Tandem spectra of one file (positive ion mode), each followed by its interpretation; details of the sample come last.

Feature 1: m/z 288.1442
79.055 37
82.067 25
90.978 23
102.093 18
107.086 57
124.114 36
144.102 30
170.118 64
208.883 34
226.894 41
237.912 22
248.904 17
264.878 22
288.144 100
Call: Ion formula C13H22NO6+; adduct and structure open. A better scan would help confirm this. Elutes at 0.7 min.

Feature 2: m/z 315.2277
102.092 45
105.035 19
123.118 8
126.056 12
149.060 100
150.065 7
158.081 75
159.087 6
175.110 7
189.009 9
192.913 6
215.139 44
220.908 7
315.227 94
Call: By mass alone: 102.092 C5H12NO+. Elutes at 0.8 min.

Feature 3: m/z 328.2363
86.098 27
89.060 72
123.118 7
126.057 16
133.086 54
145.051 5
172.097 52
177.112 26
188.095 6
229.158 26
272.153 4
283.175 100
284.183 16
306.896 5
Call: By mass alone: 89.060 C4H9O2+. Commonly read as 89.060 (polyethylene glycol unit), though other structures fit. Elutes at 1.5 min.

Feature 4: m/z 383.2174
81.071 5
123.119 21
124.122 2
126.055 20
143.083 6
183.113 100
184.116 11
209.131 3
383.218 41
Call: Ranked ion formulas (unconfirmed): C19H31N2O6+, score 0.15. Elutes at 1.6 min.

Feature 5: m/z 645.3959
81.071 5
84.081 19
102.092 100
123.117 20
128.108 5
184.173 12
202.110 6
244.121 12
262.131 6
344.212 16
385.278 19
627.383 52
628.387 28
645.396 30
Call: By mass alone: 102.092 C5H12NO+, 84.081 C5H10N+. Commonly read as 84.081 (lysine or pipecolate immonium), though other structures fit. Elutes at 1.9 min.

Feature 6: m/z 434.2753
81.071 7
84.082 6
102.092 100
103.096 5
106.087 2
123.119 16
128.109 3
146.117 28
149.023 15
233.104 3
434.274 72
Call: By mass alone: 102.092 C5H12NO+. Ranked ion formulas (unconfirmed): C21H40NO8+, score 0.46. Elutes at 1.9 min.

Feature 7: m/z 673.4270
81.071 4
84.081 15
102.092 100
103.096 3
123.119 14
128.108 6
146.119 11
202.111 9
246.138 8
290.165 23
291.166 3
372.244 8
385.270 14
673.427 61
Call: By mass alone: 102.092 C5H12NO+, 84.081 C5H10N+. Commonly read as 84.081 (lysine or pipecolate immonium), though other structures fit. Elutes at 2.1 min.

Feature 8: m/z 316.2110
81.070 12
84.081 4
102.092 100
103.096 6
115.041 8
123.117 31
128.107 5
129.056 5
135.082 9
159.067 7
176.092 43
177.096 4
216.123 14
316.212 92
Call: [M+H]+ of C16H29NO5; a weak lead is COC(=O)CCC(=O)OCCN1C(C)(C)CC(O)CC1(C)C or something close to it. Elutes at 2.6 min.
Assigned peaks: 81.070 C6H9+; 84.081 C5H10N+; 102.092 C5H12NO+; 128.107 C7H14NO+; 176.092 C7H14NO4+; 216.123 C10H18NO4+; 316.212 C16H30NO5+ precursor
Candidates for C16H29NO5 [M+H]+, with the chance of each: COC(=O)CCC(=O)OCCN1C(C)(C)CC(O)CC1(C)C 0.26; C=C(CC(=O)OC)OOCCN1C(C)(C)CC(O)CC1(C)C 0.05; not listed 0.69

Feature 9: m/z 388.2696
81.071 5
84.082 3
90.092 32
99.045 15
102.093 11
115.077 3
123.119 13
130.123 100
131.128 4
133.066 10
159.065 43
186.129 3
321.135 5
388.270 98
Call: Ranked ion formulas (unconfirmed): C20H38NO6+, score 0.62. If C20H38NO6+: fragment formulas: 159.065 C7H11O4+, 130.123 C7H16NO+, 90.092 C4H12NO+, 81.071 C6H9+. Elutes at 2.7 min.

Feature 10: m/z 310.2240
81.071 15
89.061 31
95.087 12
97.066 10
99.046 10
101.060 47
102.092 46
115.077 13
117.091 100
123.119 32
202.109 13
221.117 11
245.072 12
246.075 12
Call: By mass alone: 117.091 C6H13O2+, 102.092 C5H12NO+, 101.060 C5H9O2+, 97.066 C6H9O+, 95.087 C7H11+, 81.071 C6H9+. Elutes at 2.8 min.

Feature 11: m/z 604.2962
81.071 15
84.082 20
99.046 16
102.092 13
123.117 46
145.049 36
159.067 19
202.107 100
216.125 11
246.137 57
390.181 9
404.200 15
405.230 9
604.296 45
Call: By mass alone: 159.067 C8H7N4+, 102.092 C5H12NO+. Elutes at 2.9 min.

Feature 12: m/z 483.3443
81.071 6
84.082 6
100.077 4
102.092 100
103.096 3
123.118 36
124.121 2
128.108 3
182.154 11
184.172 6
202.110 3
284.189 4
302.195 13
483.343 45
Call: Tentative composition C29H48NaO4+. This spectrum alone may not be enough to confirm it. Much of the strong signal is not assigned to this ion. Elutes at 3.0 min.

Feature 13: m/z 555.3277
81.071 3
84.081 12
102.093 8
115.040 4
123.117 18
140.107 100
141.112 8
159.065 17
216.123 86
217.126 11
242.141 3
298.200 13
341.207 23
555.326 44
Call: By mass alone: 84.081 C5H10N+. Elutes at 3.1 min.

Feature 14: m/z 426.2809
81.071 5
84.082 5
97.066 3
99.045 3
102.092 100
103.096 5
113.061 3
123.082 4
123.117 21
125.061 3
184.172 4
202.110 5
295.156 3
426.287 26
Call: By mass alone: 102.092 C5H12NO+. Elutes at 3.2 min.

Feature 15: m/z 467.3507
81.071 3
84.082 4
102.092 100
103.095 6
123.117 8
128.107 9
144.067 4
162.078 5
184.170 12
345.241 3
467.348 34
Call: By mass alone: 102.092 C5H12NO+. Elutes at 3.3 min.

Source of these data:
Listed for the study as a whole: Homo sapiens, environmental samples
Mass spectrometer: Orbitrap (Q-Exactive)
Study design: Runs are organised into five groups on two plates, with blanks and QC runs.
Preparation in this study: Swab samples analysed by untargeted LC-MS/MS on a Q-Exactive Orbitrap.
Sample: material: swab
Accession: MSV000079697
